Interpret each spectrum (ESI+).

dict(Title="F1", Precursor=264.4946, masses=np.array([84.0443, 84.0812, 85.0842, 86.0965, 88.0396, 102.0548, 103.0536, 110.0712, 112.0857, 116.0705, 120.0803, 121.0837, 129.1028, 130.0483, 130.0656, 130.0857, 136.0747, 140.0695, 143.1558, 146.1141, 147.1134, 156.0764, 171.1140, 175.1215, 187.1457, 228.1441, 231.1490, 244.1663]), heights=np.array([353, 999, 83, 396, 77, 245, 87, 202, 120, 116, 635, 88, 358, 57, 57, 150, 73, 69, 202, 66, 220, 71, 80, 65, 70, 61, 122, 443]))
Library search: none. No formula scored well. It comes off at 133 s.

dict(Title="F2", Precursor=415.2550, masses=np.array([84.0448, 84.0806, 86.0964, 95.0610, 110.0714, 112.0846, 115.0873, 116.0709, 120.0809, 129.1027, 130.0620, 130.0818, 136.0768, 141.0671, 143.1202, 185.1657, 201.1233, 203.1038, 204.1056, 213.1594, 225.0976, 229.1564, 235.1160, 329.1868, 329.6803, 366.6988, 406.2452, 415.2566]), heights=np.array([46, 104, 250, 26, 142, 29, 25, 34, 23, 149, 24, 22, 57, 23, 25, 98, 25, 999, 86, 83, 26, 29, 22, 59, 28, 33, 25, 24]), assignment=["C4H6NO+", "C5H10N+", "C5H12N+", "", "C5H8N3+", "", "", "", "", "C6H13N2O+", "", "", "C8H10NO+", "", "", "C10H21N2O+", "", "C8H15N2O4+", "", "C11H21N2O2+", "", "", "", "", "", "", "", "precursor"])
Tentative composition C19H35N4O6+. This scan alone may not settle the call. Confidence 0.68. It comes off at 134 s.

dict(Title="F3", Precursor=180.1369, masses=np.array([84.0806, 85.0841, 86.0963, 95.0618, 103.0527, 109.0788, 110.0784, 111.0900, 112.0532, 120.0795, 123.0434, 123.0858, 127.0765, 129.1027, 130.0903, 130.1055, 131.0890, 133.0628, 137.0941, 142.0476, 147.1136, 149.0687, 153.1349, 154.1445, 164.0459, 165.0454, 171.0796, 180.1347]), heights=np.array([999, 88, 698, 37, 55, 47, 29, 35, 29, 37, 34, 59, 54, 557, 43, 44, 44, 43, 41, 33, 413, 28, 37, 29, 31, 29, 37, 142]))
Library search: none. No formula scored well. By mass alone: 86.0963 C5H12N+, 84.0806 C5H10N+. Often a marker: 86.0963 (leucine or isoleucine immonium), 84.0806 (lysine or pipecolate immonium); isomers are possible. It comes off at 135 s.

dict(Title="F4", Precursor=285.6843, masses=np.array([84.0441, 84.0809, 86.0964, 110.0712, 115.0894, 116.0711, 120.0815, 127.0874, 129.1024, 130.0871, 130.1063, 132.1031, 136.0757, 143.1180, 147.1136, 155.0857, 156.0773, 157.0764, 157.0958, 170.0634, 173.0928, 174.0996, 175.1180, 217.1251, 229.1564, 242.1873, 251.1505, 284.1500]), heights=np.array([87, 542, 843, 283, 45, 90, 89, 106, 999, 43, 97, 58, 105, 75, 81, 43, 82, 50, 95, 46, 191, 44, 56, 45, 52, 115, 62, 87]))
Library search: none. No formula scored well. By mass alone: 84.0809 C5H10N+, 84.0441 C4H6NO+. Often a marker: 84.0809 (lysine or pipecolate immonium); isomers are possible. It comes off at 135 s.

dict(Title="F5", Precursor=267.1462, masses=np.array([84.0440, 84.0813, 86.0968, 91.0542, 94.0638, 103.0539, 110.0714, 112.0867, 114.1028, 120.0812, 129.1030, 130.0865, 134.0963, 136.0713, 136.1128, 138.0591, 143.1193, 156.0779, 166.0883, 175.1190, 178.1330, 179.1188, 180.1032, 195.1608, 205.0982, 215.1370, 239.1518, 267.1454]), heights=np.array([81, 683, 577, 69, 103, 77, 321, 87, 108, 455, 539, 98, 98, 144, 367, 86, 71, 174, 93, 103, 122, 91, 113, 170, 92, 72, 180, 999]), assignment=["C4H6NO+ (C8H13N3O2 lost)", "C5H10N+ (C7H9N3O3 lost)", "C5H12N+ (C7H7N3O3 lost)", "C7H7+ (C5H12N4O3 lost)", "", "C8H7+ (C4H12N4O3 lost)", "C5H8N3+ (C7H11NO3 lost)", "C5H10N3+ (C7H9NO3 lost)", "C5H12N3+ (C7H7NO3 lost)", "C8H10N+ (C4H9N3O3 lost)", "C6H13N2O+ (C6H6N2O2 lost)", "C6H12NO2+ (C6H7N3O lost)", "C9H12N+ (C3H7N3O3 lost)", "C3H10N3O3+ (C9H9N lost)", "C9H14N+ (C3H5N3O3 lost)", "", "", "C6H10N3O2+ (C6H9NO lost)", "", "C6H15N4O2+ (C6H4O lost)", "", "C10H15N2O+ (C2H4N2O2 lost)", "C10H14NO2+ (C2H5N3O lost)", "C10H19N4+ (C2O3 lost)", "C11H13N2O2+ (CH6N2O lost)", "", "C11H19N4O2+ (CO lost)", "precursor"])
Tentative composition C12H19N4O3+. Confidence 0.76. It comes off at 136 s.

dict(Title="F6", Precursor=442.2671, masses=np.array([84.0445, 84.0807, 86.0967, 98.0613, 110.0714, 120.0807, 126.0568, 129.1020, 133.0609, 136.0771, 169.1343, 173.0937, 183.1496, 185.1604, 197.1296, 211.1447, 213.1611, 230.1146, 231.1196, 232.1281, 270.1456, 310.2142, 329.1832, 330.1853, 425.2427, 440.2069, 440.2438, 442.2662]), heights=np.array([138, 394, 499, 68, 341, 136, 66, 401, 204, 221, 316, 70, 133, 58, 183, 225, 65, 999, 68, 119, 150, 230, 491, 103, 111, 69, 78, 826]), assignment=["C4H6NO+", "C5H10N+", "C5H12N+", "", "C5H8N3+", "C8H10N+", "", "C6H13N2O+", "C4H9N2O3+", "", "C9H17N2O+", "", "C10H19N2O+", "", "C10H17N2O2+", "C11H19N2O2+", "C11H21N2O2+", "C9H16N3O4+", "", "", "C12H20N3O4+ (C8H16N2O2 lost)", "C16H28N3O3+ (C4H8N2O3 lost)", "C14H25N4O5+ (C6H11NO lost)", "", "C20H33N4O6+ (NH3 lost)", "", "", "precursor"])
Ion C20H36N5O6+, likely [M+H]+ of C20H35N5O6; structure open. Confidence 0.79. It comes off at 137 s.

dict(Title="F7", Precursor=299.0818, masses=np.array([75.0264, 84.0440, 84.0808, 85.0848, 86.0965, 88.0403, 97.0285, 103.0225, 110.0712, 112.0866, 115.0868, 116.0717, 120.0803, 129.1017, 130.0648, 130.0858, 136.0760, 137.0463, 145.0326, 147.1129, 156.0793, 163.0434, 164.0479, 165.0438, 175.1198, 199.1811, 227.1755, 244.1664]), heights=np.array([226, 41, 217, 33, 594, 32, 193, 120, 150, 71, 31, 76, 108, 167, 38, 39, 100, 278, 566, 41, 49, 999, 43, 33, 42, 127, 38, 52]), assignment=["C3H7S+", "C4H6NO+", "C5H10N+", "", "C5H12N+", "", "C5H5O2+", "", "C5H8N3+ (C6H7NO4S lost)", "C5H10N3+ (C6H5NO4S lost)", "", "C5H10NO2+ (C6H5N3O2S lost)", "C8H10N+ (C3H5N3O4S lost)", "", "", "", "C8H10NO+ (C3H5N3O3S lost)", "C5H5N4O+ (*n1cnc2c(=O)[nH]cnc21)", "C6H9O2S+ (C5H6N4O2 lost)", "", "", "C6H11O3S+ (*C1OC(CSC)C(O)C1O)", "", "", "", "", "", ""])
Likely 5'-Methylthioinosine, CSCC1OC(n2cnc3c(=O)[nH]cnc32)C(O)C1O (C11H14N4O4S, [M+H]+). Confidence 0.75. It comes off at 137 s.
Structure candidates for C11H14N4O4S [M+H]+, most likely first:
  5'-Methylthioinosine, CSCC1OC(n2cnc3c(=O)[nH]cnc32)C(O)C1O (75%)
  other (25%)

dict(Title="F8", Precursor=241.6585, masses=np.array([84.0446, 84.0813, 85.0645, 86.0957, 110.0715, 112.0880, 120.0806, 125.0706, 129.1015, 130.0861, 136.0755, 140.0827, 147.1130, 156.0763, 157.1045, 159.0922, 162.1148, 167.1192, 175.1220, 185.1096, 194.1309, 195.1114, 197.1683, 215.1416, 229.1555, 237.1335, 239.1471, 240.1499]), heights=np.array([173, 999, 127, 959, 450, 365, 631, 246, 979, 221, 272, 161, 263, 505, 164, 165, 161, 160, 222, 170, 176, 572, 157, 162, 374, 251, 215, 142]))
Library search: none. No formula scored well. It comes off at 138 s.

dict(Title="F9", Precursor=187.1447, masses=np.array([84.0807, 85.0824, 86.0959, 88.1029, 92.0463, 95.0611, 96.0805, 98.0991, 100.1116, 101.1110, 107.0500, 108.0483, 115.0757, 117.0568, 120.9975, 129.1022, 130.1041, 132.1018, 134.0708, 141.1002, 146.0613, 146.1302, 147.1161, 152.1423, 156.1290, 166.0990, 170.0772, 182.0705]), heights=np.array([630, 32, 906, 24, 24, 25, 23, 33, 41, 50, 33, 33, 28, 45, 24, 999, 89, 234, 24, 42, 33, 37, 25, 40, 25, 36, 37, 36]), assignment=["C5H10N+ (C4H9NO2 lost)", "", "C5H12N+ (C4H7NO2 lost)", "", "", "", "", "", "C6H14N+ (C3H5NO2 lost)", "", "", "", "", "", "", "C6H13N2O+ (C3H6O lost)", "", "C6H14NO2+ (C3H5N lost)", "", "", "", "", "", "", "", "", "", ""])
Ion C9H19N2O2+, likely [M+H]+ of C9H18N2O2; structure open. Confidence 0.78. It comes off at 139 s.

dict(Title="F10", Precursor=261.1239, masses=np.array([84.0450, 84.0808, 86.0964, 91.0552, 98.0607, 107.0493, 110.0714, 112.0875, 113.0715, 115.0873, 119.0494, 120.0806, 129.1033, 130.0858, 136.0756, 137.0787, 138.0665, 147.0451, 154.0742, 155.0816, 169.1351, 223.1197, 233.1282, 240.1420, 241.1319, 244.1687, 258.1583, 261.1246]), heights=np.array([56, 281, 316, 46, 77, 319, 84, 87, 74, 93, 75, 208, 208, 52, 581, 73, 48, 56, 200, 104, 61, 63, 98, 44, 152, 70, 108, 999]), assignment=["C4H6NO+ (C10H11NO2 lost)", "C5H10N+ (C9H7NO3 lost)", "C5H12N+ (C9H5NO3 lost)", "C7H7+ (C7H10N2O3 lost)", "C5H8NO+ (C9H9NO2 lost)", "C7H7O+ (C7H10N2O2 lost)", "", "", "C5H9N2O+ (C9H8O2 lost)", "C5H11N2O+ (C9H6O2 lost)", "C8H7O+ (C6H10N2O2 lost)", "C8H10N+ (C6H7NO3 lost)", "C6H13N2O+ (C8H4O2 lost)", "C6H12NO2+ (C8H5NO lost)", "C8H10NO+ (C6H7NO2 lost)", "", "", "C9H7O2+ (C5H10N2O lost)", "C7H10N2O2+•", "C7H11N2O2+ (C7H6O lost)", "", "", "C13H17N2O2+ (CO lost)", "", "", "", "", "precursor"])
[M+H]+ of C14H16N2O3; a weak lead is cyclo(tyrosyl-prolyl), O=C1NC(Cc2ccc(O)cc2)C(=O)N2CCCC12 or something close to it. Class: Carboxylic acids and derivatives. Confidence 0.67. It comes off at 139 s.
Structure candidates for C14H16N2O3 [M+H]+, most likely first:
  cyclo(tyrosyl-prolyl), O=C1NC(Cc2ccc(O)cc2)C(=O)N2CCCC12 (67%)
  other (33%)

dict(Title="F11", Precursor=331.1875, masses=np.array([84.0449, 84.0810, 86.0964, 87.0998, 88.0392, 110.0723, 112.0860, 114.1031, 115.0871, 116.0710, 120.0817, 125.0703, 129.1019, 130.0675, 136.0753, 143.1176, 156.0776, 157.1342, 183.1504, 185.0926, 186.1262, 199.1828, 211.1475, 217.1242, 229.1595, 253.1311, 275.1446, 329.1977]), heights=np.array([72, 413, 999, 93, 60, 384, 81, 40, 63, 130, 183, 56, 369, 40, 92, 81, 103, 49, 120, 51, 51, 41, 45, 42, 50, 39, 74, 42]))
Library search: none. Ranked ion formulas (unconfirmed): C15H27N2O6+ 0.40. By mass alone: 120.0817 C8H10N+, 116.0710 C5H10NO2+, 115.0871 C5H11N2O+, 88.0392 C3H6NO2+, 86.0964 C5H12N+, 84.0810 C5H10N+, 84.0449 C4H6NO+. Often a marker: 120.0817 (phenylalanine immonium), 86.0964 (leucine or isoleucine immonium), 84.0810 (lysine or pipecolate immonium); isomers are possible. It comes off at 139 s.

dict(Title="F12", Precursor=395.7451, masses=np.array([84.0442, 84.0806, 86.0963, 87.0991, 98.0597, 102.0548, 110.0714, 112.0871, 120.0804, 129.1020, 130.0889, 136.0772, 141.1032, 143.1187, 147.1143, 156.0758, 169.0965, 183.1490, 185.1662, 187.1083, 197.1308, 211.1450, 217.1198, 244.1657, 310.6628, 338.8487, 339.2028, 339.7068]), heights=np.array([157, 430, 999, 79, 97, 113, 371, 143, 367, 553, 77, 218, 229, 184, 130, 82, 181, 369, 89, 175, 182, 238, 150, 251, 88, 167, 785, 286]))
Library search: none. No formula scored well. By mass alone: 143.1187 C7H15N2O+, 141.1032 C7H13N2O+, 120.0804 C8H10N+, 102.0548 C4H8NO2+, 86.0963 C5H12N+, 84.0806 C5H10N+, 84.0442 C4H6NO+. Often a marker: 120.0804 (phenylalanine immonium), 86.0963 (leucine or isoleucine immonium), 84.0806 (lysine or pipecolate immonium); isomers are possible. It comes off at 142 s.

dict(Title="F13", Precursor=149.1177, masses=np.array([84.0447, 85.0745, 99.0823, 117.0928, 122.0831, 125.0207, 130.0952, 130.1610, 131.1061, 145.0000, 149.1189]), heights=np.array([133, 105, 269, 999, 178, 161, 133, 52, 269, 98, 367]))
Ion formula C7H17O3+; adduct and structure open. This scan alone may not settle the call. Some main peaks are unassigned, so the spectrum may be mixed. It comes off at 144 s.

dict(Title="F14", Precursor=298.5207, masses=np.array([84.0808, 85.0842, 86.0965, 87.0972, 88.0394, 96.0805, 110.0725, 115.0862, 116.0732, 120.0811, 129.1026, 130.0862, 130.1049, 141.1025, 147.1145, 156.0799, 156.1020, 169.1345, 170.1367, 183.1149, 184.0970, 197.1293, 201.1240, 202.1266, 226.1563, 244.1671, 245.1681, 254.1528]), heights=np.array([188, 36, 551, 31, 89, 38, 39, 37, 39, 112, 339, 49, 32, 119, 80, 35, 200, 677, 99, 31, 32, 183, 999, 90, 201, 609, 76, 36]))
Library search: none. No formula scored well. By mass alone: 88.0394 C3H6NO2+, 86.0965 C5H12N+, 84.0808 C5H10N+. Often a marker: 86.0965 (leucine or isoleucine immonium), 84.0808 (lysine or pipecolate immonium); isomers are possible. It comes off at 145 s.

dict(Title="F15", Precursor=429.2705, masses=np.array([84.0444, 84.0807, 86.0967, 102.0550, 110.0714, 112.0863, 116.0717, 120.0806, 129.1022, 130.0651, 133.0610, 136.0759, 159.0921, 166.0877, 175.1196, 183.1476, 186.1222, 199.1816, 201.1235, 203.1027, 204.1072, 211.1463, 213.1616, 215.1391, 219.1326, 229.1543, 230.1427, 418.2359]), heights=np.array([111, 538, 999, 82, 301, 118, 98, 237, 502, 89, 70, 194, 127, 69, 137, 71, 73, 98, 70, 627, 110, 114, 78, 146, 90, 70, 62, 101]), assignment=["C4H6NO+", "C5H10N+", "C5H12N+", "C4H8NO2+", "C5H8N3+", "C5H10N3+", "C5H10NO2+", "C8H10N+", "C6H13N2O+", "C9H8N+", "C4H9N2O3+", "C8H10NO+", "C10H11N2+", "", "C6H15N4O2+", "", "", "C11H23N2O+", "C9H17N2O3+", "C8H15N2O4+", "", "", "", "C10H19N2O3+", "", "C11H21N2O3+", "", ""])
Ion C20H37N4O6+, likely [M+H]+ of C20H36N4O6; structure open. Class: Polypeptides. This scan alone may not settle the call. Confidence 0.89. It comes off at 145 s.

dict(Title="F16", Precursor=328.2235, masses=np.array([84.0437, 84.0805, 86.0966, 87.0557, 110.0714, 112.0866, 116.0707, 117.0724, 120.0817, 129.1028, 130.0647, 130.0859, 136.0756, 147.1140, 156.0786, 159.0914, 169.1367, 175.1196, 183.1511, 185.1653, 186.1678, 203.1025, 211.1451, 213.1612, 215.1395, 216.1418, 229.1555, 328.2237]), heights=np.array([71, 427, 999, 55, 183, 93, 956, 51, 320, 274, 84, 52, 140, 104, 84, 58, 70, 60, 142, 612, 59, 63, 146, 374, 667, 95, 333, 210]), assignment=["C4H6NO+", "C5H10N+", "C5H12N+", "C3H7N2O+", "C5H8N3+", "C5H10N3+", "C5H10NO2+", "", "C8H10N+", "C6H13N2O+ (C10H17NO3 lost)", "C9H8N+ (C7H22N2O4 lost)", "C6H12NO2+ (C10H18N2O2 lost)", "C8H10NO+ (C8H20N2O3 lost)", "C6H15N2O2+ (C10H15NO2 lost)", "", "C10H11N2+ (C6H19NO4 lost)", "", "", "", "C10H21N2O+ (C6H9NO3 lost)", "", "C8H15N2O4+ (C8H15N lost)", "C11H19N2O2+ (C5H11NO2 lost)", "C11H21N2O2+ (C5H9NO2 lost)", "C10H19N2O3+ (C6H11NO lost)", "", "C11H21N2O3+ (C5H9NO lost)", "precursor"])
[M+H]+ of C16H29N3O4; a weak lead is Ile-Val-Pro, CCC(C)C(N)C(=O)NC(C(=O)N1CCCC1C(=O)O)C(C)C or something close to it. Confidence 0.51. It comes off at 146 s.
Structure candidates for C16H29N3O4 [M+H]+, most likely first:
  Val-Leu-Pro, CC(C)CC(NC(=O)C(N)C(C)C)C(=O)N1CCCC1C(=O)O (4%)
  Leu-Val-Pro, CC(C)CC(N)C(=O)NC(C(=O)N1CCCC1C(=O)O)C(C)C (4%)
  Val-Ile-Pro, CCC(C)C(NC(=O)C(N)C(C)C)C(=O)N1CCCC1C(=O)O (3%)
  Ile-Val-Pro, CCC(C)C(N)C(=O)NC(C(=O)N1CCCC1C(=O)O)C(C)C (3%)
  other (86%)

dict(Title="F17", Precursor=385.2442, masses=np.array([84.0435, 84.0803, 85.0287, 86.0966, 88.0399, 110.0719, 112.0870, 120.0801, 127.0871, 129.1030, 132.0808, 143.1205, 155.0817, 156.0777, 169.1352, 171.1143, 175.1128, 183.1504, 185.1671, 197.1286, 199.1073, 211.1473, 213.1602, 226.1199, 229.1544, 272.1608, 342.6765, 385.2442]), heights=np.array([126, 338, 77, 999, 91, 425, 172, 385, 248, 468, 77, 102, 105, 129, 161, 81, 100, 348, 81, 110, 94, 275, 153, 79, 102, 386, 133, 308]), assignment=["", "C5H10N+", "C4H5O2+", "C5H12N+", "C3H6NO2+", "C5H8N3+", "C5H10N3+", "C8H10N+", "C6H11N2O+", "C6H13N2O+", "C9H10N+", "", "C7H11N2O2+", "C6H10N3O2+", "", "", "C12H15O+", "C10H19N2O+", "", "C10H17N2O2+ (C8H16N2O3 lost)", "C9H15N2O3+ (C9H18N2O2 lost)", "C16H19+ (C2H14N4O5 lost)", "C11H21N2O2+ (C7H12N2O3 lost)", "C10H16N3O3+ (C8H17NO2 lost)", "C11H21N2O3+ (C7H12N2O2 lost)", "C12H22N3O4+ (C6H11NO lost)", "", "precursor"])
Ion C18H33N4O5+, likely [M+H]+ of C18H32N4O5; structure open. Class: Polypeptides. This scan alone may not settle the call. Confidence 0.88. It comes off at 147 s.

dict(Title="F18", Precursor=392.2185, masses=np.array([84.0806, 86.0964, 87.1007, 110.0712, 116.0705, 120.0804, 129.1022, 133.0623, 136.0766, 182.0804, 183.1501, 184.1538, 187.1088, 211.1451, 212.1487, 295.1659, 296.1683, 392.2191]), heights=np.array([55, 291, 22, 34, 34, 73, 83, 20, 46, 36, 999, 82, 27, 610, 60, 130, 23, 245]), assignment=["C5H10N+", "C5H12N+", "", "", "", "C8H10N+", "C6H13N2O+", "", "C8H10NO+", "", "C10H19N2O+", "", "", "C11H19N2O2+ (C9H11NO3 lost)", "", "C15H23N2O4+ (C5H7NO lost)", "", "precursor"])
[M+H]+ of C20H29N3O5; a weak lead is Pro-Leu-Tyr, CC(C)CC(NC(=O)C1CCCN1)C(=O)NC(Cc1ccc(O)cc1)C(=O)O or something close to it. Confidence 0.51. It comes off at 147 s.
Structure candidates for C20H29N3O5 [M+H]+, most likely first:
  Pro-Leu-Tyr, CC(C)CC(NC(=O)C1CCCN1)C(=O)NC(Cc1ccc(O)cc1)C(=O)O (13%)
  Pro-Ile-Tyr, CCC(C)C(NC(=O)C1CCCN1)C(=O)NC(Cc1ccc(O)cc1)C(=O)O (7%)
  other (80%)

dict(Title="F19", Precursor=380.2180, masses=np.array([84.0436, 84.0805, 86.0963, 103.0551, 110.0719, 120.0809, 121.0843, 129.1026, 136.0758, 137.0790, 156.0800, 159.0933, 166.0875, 175.1215, 183.1501, 187.1100, 217.1556, 223.1083, 233.1666, 234.1676, 235.1458, 236.1476, 261.1616, 262.1658, 263.1404, 280.1288, 362.2061, 378.2198]), heights=np.array([62, 194, 576, 44, 142, 999, 83, 192, 587, 80, 55, 70, 89, 44, 44, 54, 50, 108, 607, 77, 470, 70, 191, 49, 226, 68, 57, 45]), assignment=["C4H6NO+", "C5H10N+", "C5H12N+", "C8H7+", "C5H8N3+", "C8H10N+", "", "C6H13N2O+", "C8H10NO+", "", "", "", "C9H12NO2+", "", "C10H19N2O+ (C9H11NO4 lost)", "", "C10H21N2O3+ (C9H9NO2 lost)", "C11H15N2O3+ (C8H15NO2 lost)", "C14H21N2O+ (C5H9NO4 lost)", "", "C13H19N2O2+ (C6H11NO3 lost)", "", "C15H21N2O2+ (C4H9NO3 lost)", "", "C14H19N2O3+ (C5H11NO2 lost)", "C13H18N3O4+ (C6H12O lost)", "C19H28N3O4+ (H2O lost)", ""])
[M+H]+ of C19H29N3O5; a weak lead is Leu-Phe-Thr, CC(C)CC(N)C(=O)NC(Cc1ccccc1)C(=O)NC(C(=O)O)C(C)O or something close to it. Confidence 0.52. It comes off at 148 s.
Structure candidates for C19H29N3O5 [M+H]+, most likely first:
  Leu-Phe-Thr, CC(C)CC(N)C(=O)NC(Cc1ccccc1)C(=O)NC(C(=O)O)C(C)O (10%)
  other (90%)

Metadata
Source: Eggerthella lenta
MS platform: maXis
Study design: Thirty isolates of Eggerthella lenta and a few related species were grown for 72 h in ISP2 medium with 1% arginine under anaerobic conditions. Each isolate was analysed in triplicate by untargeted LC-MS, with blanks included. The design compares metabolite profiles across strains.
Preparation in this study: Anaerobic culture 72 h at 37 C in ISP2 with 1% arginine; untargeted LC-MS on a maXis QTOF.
Setting: anaerobic, 37 C
Medium: ISP2 with 1% arginine
Method: maXis
Strain: 326I6NA
Time: 72 h
Dataset: UCSF E lenta cultures of 30 isolates
